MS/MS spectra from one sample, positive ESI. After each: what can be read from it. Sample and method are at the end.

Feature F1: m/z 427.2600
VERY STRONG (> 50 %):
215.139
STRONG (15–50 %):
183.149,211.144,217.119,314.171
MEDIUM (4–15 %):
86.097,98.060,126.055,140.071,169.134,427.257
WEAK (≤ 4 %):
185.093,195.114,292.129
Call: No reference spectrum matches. Tentative formulas, best first: C25H35N2O4+ (score 0.25, explains 82%). Small ions: 169.134 C9H17N2O+, 140.071 C7H10NO2+, 126.055 C6H8NO2+, 98.060 C5H8NO+, 86.097 C5H12N+. Observed at 1.7 min.

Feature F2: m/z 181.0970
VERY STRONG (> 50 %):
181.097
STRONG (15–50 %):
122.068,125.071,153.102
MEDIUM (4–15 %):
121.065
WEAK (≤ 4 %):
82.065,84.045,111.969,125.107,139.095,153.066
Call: Ion formula probably C9H13N2O2+. May be an in-source fragment. Observed at 1.7 min.
Peaks:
  181.097 = C9H13N2O2+ precursor
  153.102 = C8H13N2O+ (CO lost)
  153.066 = C7H9N2O2+ (C2H4 lost)
  125.107 = C7H13N2+ (C2O2 lost)
  125.071 = C6H9N2O+ (C3H4O lost)
  121.065 = C8H9O+ (CH4N2O lost)
  84.045 = C4H6NO+ (C5H7NO lost)

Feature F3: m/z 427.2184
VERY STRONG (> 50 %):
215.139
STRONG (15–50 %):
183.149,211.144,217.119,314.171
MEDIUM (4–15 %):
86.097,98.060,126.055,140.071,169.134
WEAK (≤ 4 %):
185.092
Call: C19H31N4O7+; most likely C19H30N4O7 as [M+H]+. No structure assigned. Another ion of the same compound would help confirm this. Observed at 1.7 min.
Peaks:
  314.171 = C14H24N3O5+ (C5H7NO2 lost)
  217.119 = C9H17N2O4+
  215.139 = C10H19N2O3+
  211.144 = C11H19N2O2+
  183.149 = C10H19N2O+
  169.134 = C9H17N2O+
  140.071 = C7H10NO2+
  126.055 = C6H8NO2+
  98.060 = C5H8NO+
  86.097 = C5H12N+

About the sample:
Source: Bacillus
Mass spectrometer: Q Exactive
Sample metadata: strain: 6639; setting: 37 C incubation; medium: M solid medium
Study: Bacillus 6639
MassIVE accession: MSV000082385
